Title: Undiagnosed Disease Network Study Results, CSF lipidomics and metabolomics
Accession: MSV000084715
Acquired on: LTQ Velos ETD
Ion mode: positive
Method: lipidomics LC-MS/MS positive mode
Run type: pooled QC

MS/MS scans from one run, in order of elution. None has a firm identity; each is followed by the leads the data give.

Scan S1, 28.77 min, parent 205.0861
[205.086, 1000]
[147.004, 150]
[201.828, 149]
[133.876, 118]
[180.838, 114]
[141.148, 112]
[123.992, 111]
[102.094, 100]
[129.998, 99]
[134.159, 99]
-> Ion formula probably C12H13O3+. A better scan would help confirm this.

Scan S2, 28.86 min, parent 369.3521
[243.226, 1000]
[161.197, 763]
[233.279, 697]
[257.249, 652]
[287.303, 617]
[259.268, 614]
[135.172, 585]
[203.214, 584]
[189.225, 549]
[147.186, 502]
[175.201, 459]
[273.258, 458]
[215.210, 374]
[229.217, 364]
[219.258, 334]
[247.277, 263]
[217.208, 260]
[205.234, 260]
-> The ion is C27H45+. A better scan would help confirm this. Some main peaks are unassigned, so the spectrum may be mixed.

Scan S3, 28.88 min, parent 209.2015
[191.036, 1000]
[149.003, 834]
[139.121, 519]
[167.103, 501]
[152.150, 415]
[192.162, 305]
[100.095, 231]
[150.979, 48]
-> The ion is C13H25N2+. A better scan would help confirm this. Some main peaks are unassigned, so the spectrum may be mixed.

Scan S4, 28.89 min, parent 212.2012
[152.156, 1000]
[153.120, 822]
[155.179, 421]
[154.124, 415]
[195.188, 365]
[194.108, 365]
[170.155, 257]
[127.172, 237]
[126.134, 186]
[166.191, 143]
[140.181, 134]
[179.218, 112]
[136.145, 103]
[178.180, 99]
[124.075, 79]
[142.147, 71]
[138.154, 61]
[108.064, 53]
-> Ion formula probably C13H26NO+.

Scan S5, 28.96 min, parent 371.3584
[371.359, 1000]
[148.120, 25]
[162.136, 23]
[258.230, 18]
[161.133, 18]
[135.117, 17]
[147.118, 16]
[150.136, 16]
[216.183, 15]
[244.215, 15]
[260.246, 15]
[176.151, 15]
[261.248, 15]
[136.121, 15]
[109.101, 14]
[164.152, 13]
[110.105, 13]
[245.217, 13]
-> Low-mass fragments fit 161.133 C12H17+, 147.118 C11H15+, 135.117 C10H15+, 109.101 C8H13+. Formula: undetermined. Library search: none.

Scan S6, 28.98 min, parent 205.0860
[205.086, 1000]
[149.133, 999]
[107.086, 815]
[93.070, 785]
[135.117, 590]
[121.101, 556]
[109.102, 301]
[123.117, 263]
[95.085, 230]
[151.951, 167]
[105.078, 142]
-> The ion is C12H13O3+.

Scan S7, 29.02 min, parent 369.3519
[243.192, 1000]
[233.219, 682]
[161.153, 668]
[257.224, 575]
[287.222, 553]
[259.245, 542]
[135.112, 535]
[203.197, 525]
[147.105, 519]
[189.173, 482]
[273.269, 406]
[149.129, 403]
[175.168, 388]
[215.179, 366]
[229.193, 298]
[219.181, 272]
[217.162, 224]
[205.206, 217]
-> Ion formula probably C27H45+. A better scan would help confirm this. Some main peaks are unassigned, so the spectrum may be mixed.

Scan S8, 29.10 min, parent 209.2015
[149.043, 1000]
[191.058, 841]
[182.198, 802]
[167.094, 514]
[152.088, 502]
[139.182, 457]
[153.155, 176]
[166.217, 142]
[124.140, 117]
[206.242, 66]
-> The ion is C13H25N2+. A better scan would help confirm this. Some main peaks are unassigned, so the spectrum may be mixed.

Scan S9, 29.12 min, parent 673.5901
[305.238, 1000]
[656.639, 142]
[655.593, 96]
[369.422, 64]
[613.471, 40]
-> Ion formula probably C45H78NaO2+. A better scan would help confirm this. Some main peaks are unassigned, so the spectrum may be mixed.

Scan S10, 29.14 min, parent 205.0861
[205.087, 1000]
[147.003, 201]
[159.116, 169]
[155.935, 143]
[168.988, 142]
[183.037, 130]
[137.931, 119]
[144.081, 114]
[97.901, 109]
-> Ion formula probably C12H13O3+. A better scan would help confirm this.

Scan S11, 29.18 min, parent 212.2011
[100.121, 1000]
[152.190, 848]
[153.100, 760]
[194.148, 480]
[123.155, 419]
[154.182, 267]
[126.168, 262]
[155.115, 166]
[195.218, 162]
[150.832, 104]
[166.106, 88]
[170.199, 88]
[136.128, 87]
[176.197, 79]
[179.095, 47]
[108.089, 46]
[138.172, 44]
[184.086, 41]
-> Ion formula probably C13H26NO+. A better scan would help confirm this. Some main peaks are unassigned, so the spectrum may be mixed.

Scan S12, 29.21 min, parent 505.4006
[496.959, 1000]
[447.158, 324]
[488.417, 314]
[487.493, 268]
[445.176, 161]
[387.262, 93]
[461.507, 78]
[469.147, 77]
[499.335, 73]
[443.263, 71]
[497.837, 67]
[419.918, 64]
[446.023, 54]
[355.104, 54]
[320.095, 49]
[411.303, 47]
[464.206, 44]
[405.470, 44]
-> Ion formula probably C30H53N2O4+. A better scan would help confirm this. Some main peaks are unassigned, so the spectrum may be mixed.

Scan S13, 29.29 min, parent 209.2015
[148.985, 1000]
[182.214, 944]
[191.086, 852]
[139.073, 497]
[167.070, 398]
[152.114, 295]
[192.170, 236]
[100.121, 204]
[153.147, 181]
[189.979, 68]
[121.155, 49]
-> The ion is C13H25N2+. A better scan would help confirm this. Some main peaks are unassigned, so the spectrum may be mixed.

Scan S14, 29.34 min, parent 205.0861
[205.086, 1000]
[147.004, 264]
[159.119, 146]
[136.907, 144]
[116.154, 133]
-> Ion formula probably C12H13O3+. A better scan would help confirm this.

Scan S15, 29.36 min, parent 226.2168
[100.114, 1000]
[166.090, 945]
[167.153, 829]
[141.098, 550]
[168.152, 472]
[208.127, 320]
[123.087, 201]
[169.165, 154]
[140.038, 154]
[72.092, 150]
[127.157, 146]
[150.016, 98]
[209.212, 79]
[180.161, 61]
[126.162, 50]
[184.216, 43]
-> Ion formula probably C14H28NO+. A better scan would help confirm this. Some main peaks are unassigned, so the spectrum may be mixed.
